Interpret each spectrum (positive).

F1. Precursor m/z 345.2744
107.085:18[C8H11+] 109.101:7[C8H13+] 111.080:6[C7H11O+] 113.096:7[C7H13O+] 123.080:4 123.117:4 124.112:6[C8H14N+] 125.096:11[C8H13O+] 126.104:7 133.101:4 135.080:16[C9H11O+] 142.123:12[C8H16NO+] 143.130:20 152.107:9[C9H14NO+] 153.091:16[C9H13O2+] 155.107:4[C9H15O2+] 158.154:9[C9H20NO+] 160.133:63[C8H18NO2+] 169.086:3 170.117:100[C9H16NO2+] 171.102:3 171.121:6 172.133:6[C9H18NO2+] 173.117:3 184.133:3 186.149:7[C10H20NO2+] 187.133:7[C10H19O3+] 196.133:61 208.133:6 213.160:27[C11H21N2O2+] 225.159:6 243.170:17[C12H23N2O3+] 275.200:4 292.227:7[C18H30NO2+ (2 H2O + NH3 lost)] 293.211:10 345.275:8[C18H37N2O4+ precursor]
Call: Ion formula probably C18H37N2O4+. RT = 4.3 min

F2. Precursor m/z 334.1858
101.060:65[C5H9O2+] 109.065:41[C7H9O+] 109.101:9[C8H13+] 111.044:24[C6H7O2+] 111.080:37[C7H11O+] 113.060:100[C6H9O2+] 114.063:5 115.075:55[C6H11O2+] 119.085:4[C9H11+] 121.065:10[C8H9O+] 121.101:8 123.080:48 125.060:16[C7H9O2+] 127.075:8[C7H11O2+] 131.070:43[C6H11O3+] 137.096:20 139.075:7[C8H11O2+] 141.091:9[C8H13O2+] 149.060:41[C9H9O2+] 153.091:9[C9H13O2+] 155.106:11[C9H15O2+] 157.086:4[C8H13O3+] 165.091:9[C10H13O2+] 167.070:6[C9H11O3+] 169.086:44[C9H13O3+] 171.102:20[C9H15O3+] 179.107:9[C11H15O2+] 183.101:4[C10H15O3+] 197.117:4[C11H17O3+] 213.112:5[C11H17O4+] 293.135:20 312.772:6 312.786:6 312.801:7 312.817:5 334.186:7[C15H28NO7+ precursor]
Call: Ion C15H28NO7+, likely [M+NH4]+ of C15H24O7; structure open. RT = 4.4 min

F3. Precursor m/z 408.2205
100.047:7 101.060:78[C5H9O2+] 103.039:11[C4H7O3+] 107.085:6[C8H11+] 109.065:65[C7H9O+] 109.101:17[C8H13+] 111.044:29[C6H7O2+] 111.080:38[C7H11O+] 113.060:100[C6H9O2+] 114.068:7 115.075:77[C6H11O2+] 119.085:7[C9H11+] 121.065:6[C8H9O+] 121.101:19 123.080:53 125.060:21[C7H9O2+] 127.075:13[C7H11O2+] 131.070:57[C6H11O3+] 137.096:24 139.112:9[C9H15O+] 141.091:13[C8H13O2+] 145.049:18[C6H9O4+] 153.091:6[C9H13O2+] 155.106:13[C9H15O2+] 157.086:11[C8H13O3+] 159.116:6[C12H15+] 165.091:10[C10H13O2+] 169.086:41[C9H13O3+] 171.101:25[C9H15O3+] 179.106:10[C11H15O2+] 181.122:6[C11H17O2+] 203.091:6[C9H15O5+] 312.846:6 312.860:7 312.874:8 312.889:6
Call: Ion C18H34NO9+, likely [M+NH4]+ of C18H30O9; structure open. RT = 4.7 min

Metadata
Organism or sample type: Streptomyces sp.
Instrument: Q Exactive
Method: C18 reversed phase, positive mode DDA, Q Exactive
Time: 14 days
Material: culture extract
Extract: methanol
Medium: ISP-2 agar
Data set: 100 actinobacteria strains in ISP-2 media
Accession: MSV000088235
